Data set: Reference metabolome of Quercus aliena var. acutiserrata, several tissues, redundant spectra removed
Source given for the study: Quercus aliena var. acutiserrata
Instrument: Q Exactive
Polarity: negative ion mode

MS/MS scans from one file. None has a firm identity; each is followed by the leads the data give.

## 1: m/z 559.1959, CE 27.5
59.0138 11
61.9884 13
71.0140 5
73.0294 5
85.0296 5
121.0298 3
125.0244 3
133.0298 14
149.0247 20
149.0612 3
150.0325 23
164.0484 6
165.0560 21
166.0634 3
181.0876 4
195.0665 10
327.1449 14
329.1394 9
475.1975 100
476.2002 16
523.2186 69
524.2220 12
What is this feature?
Fragments with one fitting formula: 85.0296 C4H5O2-, 59.0138 C2H3O2-.

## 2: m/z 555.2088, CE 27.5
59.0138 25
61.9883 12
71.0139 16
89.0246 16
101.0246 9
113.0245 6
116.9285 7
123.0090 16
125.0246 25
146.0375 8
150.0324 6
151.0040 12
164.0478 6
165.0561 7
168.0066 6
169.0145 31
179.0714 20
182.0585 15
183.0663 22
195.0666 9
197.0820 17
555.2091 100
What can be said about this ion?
Best ion formula, uncertain: C26H35O13-.
Fragment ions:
  555.2091: C26H35O13- (precursor)
  197.0820: C10H13O4-
  195.0666: C10H11O4-
  183.0663: C9H11O4-
  182.0585: C9H10O4-•
  179.0714: C10H11O3-
  169.0145: C7H5O5-
  168.0066: C7H4O5-•
  165.0561: C9H9O3-
  164.0478: C9H8O3-•
  150.0324: C8H6O3-•
  146.0375: C9H6O2-•
  125.0246: C6H5O3-
  113.0245: C5H5O3-
  101.0246: C4H5O3-
  89.0246: C3H5O3-
  71.0139: C3H3O2-
  59.0138: C2H3O2-

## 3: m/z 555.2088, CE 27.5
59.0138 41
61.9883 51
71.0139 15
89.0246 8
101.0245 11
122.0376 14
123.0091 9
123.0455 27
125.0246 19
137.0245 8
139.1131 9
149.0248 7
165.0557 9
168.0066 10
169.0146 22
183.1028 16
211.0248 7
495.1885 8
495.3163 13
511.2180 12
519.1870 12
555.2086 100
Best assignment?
Mass differences fit C2H4O2 to 495.1885. Fragments with one fitting formula: 139.1131 C9H15O-, 125.0246 C6H5O3-, 123.0455 C7H7O2-, 101.0245 C4H5O3-, 89.0246 C3H5O3-, 71.0139 C3H3O2-, 59.0138 C2H3O2-.

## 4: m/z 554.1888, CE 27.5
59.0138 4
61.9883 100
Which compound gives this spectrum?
Ranked ion formulas (unconfirmed): C25H32NO13- 0.36.

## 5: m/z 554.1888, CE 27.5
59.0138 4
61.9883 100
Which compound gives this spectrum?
Ranked ion formulas (unconfirmed): C25H32NO13- 0.36.

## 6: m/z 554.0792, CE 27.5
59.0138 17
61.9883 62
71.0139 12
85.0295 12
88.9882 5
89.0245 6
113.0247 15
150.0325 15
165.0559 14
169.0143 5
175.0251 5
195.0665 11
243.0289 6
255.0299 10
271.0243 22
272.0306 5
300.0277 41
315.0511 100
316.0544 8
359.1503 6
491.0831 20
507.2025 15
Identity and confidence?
Ranked ion formulas (unconfirmed): C14H26N3O16P2- 0.24. Fragments with one fitting formula: 113.0247 C5H5O3-, 89.0245 C3H5O3-, 85.0295 C4H5O2-, 71.0139 C3H3O2-, 59.0138 C2H3O2-.

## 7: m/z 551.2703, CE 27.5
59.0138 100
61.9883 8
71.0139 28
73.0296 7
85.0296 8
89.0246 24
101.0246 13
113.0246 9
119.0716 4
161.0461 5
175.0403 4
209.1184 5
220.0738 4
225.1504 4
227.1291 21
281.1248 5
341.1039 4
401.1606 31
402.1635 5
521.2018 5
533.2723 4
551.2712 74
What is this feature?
Ion C25H43O13-, likely [M-H]- of C25H44O13; structure open.
Fragment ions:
  551.2712: C25H43O13- (precursor)
  281.1248: C11H21O8-
  227.1291: C12H19O4-
  225.1504: C13H21O3-
  209.1184: C12H17O3-
  161.0461: C6H9O5-
  113.0246: C5H5O3-
  101.0246: C4H5O3-
  89.0246: C3H5O3-
  85.0296: C4H5O2-
  73.0296: C3H5O2-
  71.0139: C3H3O2-
  59.0138: C2H3O2-

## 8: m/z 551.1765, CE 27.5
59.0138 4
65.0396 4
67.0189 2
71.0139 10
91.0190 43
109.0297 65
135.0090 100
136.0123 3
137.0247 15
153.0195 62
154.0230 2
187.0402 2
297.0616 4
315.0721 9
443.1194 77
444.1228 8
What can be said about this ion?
Ion C26H31O13-, likely [M-H]- of C26H32O13; structure open.
Structure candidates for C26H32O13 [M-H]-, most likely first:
  benzyl 2-neohesperidosyloxy-6-hydroxybenzoate, CC1OC(OC2C(Oc3cccc(O)c3C(=O)OCc3ccccc3)OC(CO)C(O)C2O)C(O)C(O)C1O (0.24)
  not listed (0.76)
Fragment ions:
  443.1194: C19H23O12-
  315.0721: C13H15O9-
  153.0195: C7H5O4-
  137.0247: C7H5O3-
  109.0297: C6H5O2-
  71.0139: C3H3O2-
  59.0138: C2H3O2-

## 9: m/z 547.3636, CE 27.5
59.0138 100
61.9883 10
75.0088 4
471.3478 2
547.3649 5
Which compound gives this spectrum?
Best ion formula, uncertain: C32H51O7-.
Fragment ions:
  547.3649: C32H51O7- (precursor)
  59.0138: C2H3O2-

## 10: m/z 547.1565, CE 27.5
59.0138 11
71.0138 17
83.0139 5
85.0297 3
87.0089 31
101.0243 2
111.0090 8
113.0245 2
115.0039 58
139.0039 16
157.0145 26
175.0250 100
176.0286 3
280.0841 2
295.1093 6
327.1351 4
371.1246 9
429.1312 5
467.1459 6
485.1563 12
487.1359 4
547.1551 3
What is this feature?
Best ion formula, uncertain: C25H27N2O12-.
Fragment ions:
  547.1551: C25H27N2O12- (precursor)
  487.1359: C23H23N2O10- (C2H4O2 lost)
  485.1563: C24H25N2O9- (CH2O3 lost)
  467.1459: C24H23N2O8- (CH4O4 lost)
  429.1312: C21H21N2O8-
  371.1246: C19H19N2O6-
  327.1351: C18H19N2O4-
  295.1093: C17H15N2O3-
  175.0250: C6H7O6-
  157.0145: C6H5O5-
  115.0039: C4H3O4-
  111.0090: C5H3O3-
  87.0089: C3H3O3-
  83.0139: C4H3O2-
  71.0138: C3H3O2-
  59.0138: C2H3O2-

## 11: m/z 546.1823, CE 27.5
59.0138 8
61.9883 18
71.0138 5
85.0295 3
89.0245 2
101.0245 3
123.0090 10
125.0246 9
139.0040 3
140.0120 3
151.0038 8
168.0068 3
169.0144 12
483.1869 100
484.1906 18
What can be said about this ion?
Best ion formula, uncertain: C23H32NO14-.

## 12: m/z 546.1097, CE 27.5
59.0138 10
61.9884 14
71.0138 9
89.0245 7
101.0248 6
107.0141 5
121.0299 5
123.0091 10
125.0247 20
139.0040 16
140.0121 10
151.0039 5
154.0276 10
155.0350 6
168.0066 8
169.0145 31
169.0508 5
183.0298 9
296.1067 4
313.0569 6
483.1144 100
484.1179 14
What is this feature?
Best ion formula, uncertain: C21H24NO16-.

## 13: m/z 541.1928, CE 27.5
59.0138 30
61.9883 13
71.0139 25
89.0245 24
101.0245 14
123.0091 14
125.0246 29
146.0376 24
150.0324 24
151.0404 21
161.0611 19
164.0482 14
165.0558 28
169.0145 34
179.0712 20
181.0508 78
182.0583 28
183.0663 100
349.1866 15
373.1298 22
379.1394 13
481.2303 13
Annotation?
Ranked ion formulas (unconfirmed): C25H33O13- 0.74. Under C25H33O13-: assigned ions: 379.1394 C19H23O8-, 373.1298 C20H21O7-, 183.0663 C9H11O4-, 181.0508 C9H9O4-, 179.0712 C10H11O3-, 169.0145 C7H5O5-, 165.0558 C9H9O3-, 161.0611 C10H9O2-, 151.0404 C8H7O3-, 125.0246 C6H5O3-, 101.0245 C4H5O3-, 89.0245 C3H5O3-, 71.0139 C3H3O2-, 59.0138 C2H3O2-.

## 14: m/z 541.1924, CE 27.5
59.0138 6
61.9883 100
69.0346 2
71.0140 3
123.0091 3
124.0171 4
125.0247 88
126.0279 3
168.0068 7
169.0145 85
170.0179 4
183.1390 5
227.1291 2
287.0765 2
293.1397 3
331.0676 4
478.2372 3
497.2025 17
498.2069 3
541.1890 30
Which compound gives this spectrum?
Ion formula C25H33O13-; adduct and structure open.
Fragment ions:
  541.1890: C25H33O13- (precursor)
  497.2025: C24H33O11- (CO2 lost)
  331.0676: C13H15O10-
  183.1390: C11H19O2-
  169.0145: C7H5O5-
  125.0247: C6H5O3-
  59.0138: C2H3O2-

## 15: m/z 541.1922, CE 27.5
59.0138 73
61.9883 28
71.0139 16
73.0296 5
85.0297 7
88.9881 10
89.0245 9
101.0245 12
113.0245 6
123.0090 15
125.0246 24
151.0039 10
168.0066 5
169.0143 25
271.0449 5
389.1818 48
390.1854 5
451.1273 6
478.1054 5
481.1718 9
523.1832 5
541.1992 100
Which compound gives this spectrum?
Mass differences fit C2H4O2 to 481.1718. Fragments with one fitting formula: 125.0246 C6H5O3-, 113.0245 C5H5O3-, 101.0245 C4H5O3-, 89.0245 C3H5O3-, 85.0297 C4H5O2-, 73.0296 C3H5O2-, 71.0139 C3H3O2-, 59.0138 C2H3O2-.

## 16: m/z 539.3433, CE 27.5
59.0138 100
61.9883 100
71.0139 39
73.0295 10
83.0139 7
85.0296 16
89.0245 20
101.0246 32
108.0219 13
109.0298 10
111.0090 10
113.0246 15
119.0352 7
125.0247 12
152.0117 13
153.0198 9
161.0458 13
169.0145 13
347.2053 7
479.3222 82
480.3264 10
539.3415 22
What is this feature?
Best ion formula, uncertain: C26H51O11-.
Fragment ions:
  539.3415: C26H51O11- (precursor)
  479.3222: C24H47O9- (C2H4O2 lost)
  169.0145: C7H5O5-
  161.0458: C6H9O5-
  153.0198: C7H5O4-
  152.0117: C7H4O4-•
  125.0247: C6H5O3-
  119.0352: C4H7O4-
  113.0246: C5H5O3-
  111.0090: C5H3O3-
  109.0298: C6H5O2-
  108.0219: C6H4O2-•
  101.0246: C4H5O3-
  89.0245: C3H5O3-
  85.0296: C4H5O2-
  83.0139: C4H3O2-
  73.0295: C3H5O2-
  71.0139: C3H3O2-
  59.0138: C2H3O2-

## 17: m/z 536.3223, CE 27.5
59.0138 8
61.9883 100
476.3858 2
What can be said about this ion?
Best ion formula, uncertain: C29H46NO8-.
Fragment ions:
  59.0138: C2H3O2-

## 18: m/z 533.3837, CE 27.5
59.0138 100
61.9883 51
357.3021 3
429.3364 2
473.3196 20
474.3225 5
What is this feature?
Best ion formula, uncertain: C32H53O6-.
Fragment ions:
  59.0138: C2H3O2-

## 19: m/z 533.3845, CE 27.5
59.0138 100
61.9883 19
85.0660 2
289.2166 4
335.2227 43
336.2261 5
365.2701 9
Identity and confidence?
Best ion formula, uncertain: C32H53O6-.
Fragment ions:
  365.2701: C22H37O4-
  335.2227: C20H31O4-
  59.0138: C2H3O2-

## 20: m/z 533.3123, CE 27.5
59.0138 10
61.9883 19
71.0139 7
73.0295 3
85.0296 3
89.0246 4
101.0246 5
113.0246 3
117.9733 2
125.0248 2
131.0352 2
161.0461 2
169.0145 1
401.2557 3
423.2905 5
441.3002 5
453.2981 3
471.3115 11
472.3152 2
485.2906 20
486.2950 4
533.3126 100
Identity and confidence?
Best ion formula, uncertain: C30H45O8-.
Fragment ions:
  533.3126: C30H45O8- (precursor)
  485.2906: C29H41O6- (CH4O2 lost)
  471.3115: C29H43O5- (CH2O3 lost)
  441.3002: C28H41O4- (C2H4O4 lost)
  423.2905: C28H39O3-
  401.2557: C21H37O7-
  169.0145: C7H5O5-
  161.0461: C6H9O5-
  131.0352: C5H7O4-
  125.0248: C6H5O3-
  113.0246: C5H5O3-
  101.0246: C4H5O3-
  89.0246: C3H5O3-
  85.0296: C4H5O2-
  73.0295: C3H5O2-
  71.0139: C3H3O2-
  59.0138: C2H3O2-

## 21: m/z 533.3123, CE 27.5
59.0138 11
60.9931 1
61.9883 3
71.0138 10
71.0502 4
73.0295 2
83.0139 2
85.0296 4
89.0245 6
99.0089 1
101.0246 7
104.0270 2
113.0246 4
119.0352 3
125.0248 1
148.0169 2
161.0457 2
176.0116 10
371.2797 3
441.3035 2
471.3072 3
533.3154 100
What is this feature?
Best ion formula, uncertain: C30H45O8-.
Fragment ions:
  533.3154: C30H45O8- (precursor)
  371.2797: C21H39O5-
  161.0457: C6H9O5-
  125.0248: C6H5O3-
  119.0352: C4H7O4-
  113.0246: C5H5O3-
  104.0270: C7H4O-•
  101.0246: C4H5O3-
  99.0089: C4H3O3-
  89.0245: C3H5O3-
  85.0296: C4H5O2-
  83.0139: C4H3O2-
  73.0295: C3H5O2-
  71.0502: C4H7O-
  71.0138: C3H3O2-
  60.9931: CHO3-
  59.0138: C2H3O2-

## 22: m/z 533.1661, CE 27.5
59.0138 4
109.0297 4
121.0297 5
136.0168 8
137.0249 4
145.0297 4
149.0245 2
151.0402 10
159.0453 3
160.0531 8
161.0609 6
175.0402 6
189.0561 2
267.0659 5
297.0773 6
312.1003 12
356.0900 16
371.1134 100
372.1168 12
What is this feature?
Ion C26H29O12-, likely [M-H]- of C26H30O12; structure open. Likely class: Lignan glycosides.
Structure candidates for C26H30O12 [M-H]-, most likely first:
  COc1cc(C2OC(=O)C3C(c4ccc(OC5OC(CO)C(O)C(O)C5O)c(OC)c4)OCC23)ccc1O (0.30)
  COc1cc(C2OCC3C(c4ccc(OC5OC(CO)C(O)C(O)C5O)c(OC)c4)OC(=O)C23)ccc1O (in silico) (0.07)
  not listed (0.63)
Fragment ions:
  371.1134: C20H19O7-
  356.0900: C19H16O7-•
  312.1003: C18H16O5-•
  297.0773: C17H13O5-
  267.0659: C16H11O4-
  175.0402: C10H7O3-
  161.0609: C10H9O2-
  151.0402: C8H7O3-
  121.0297: C7H5O2-
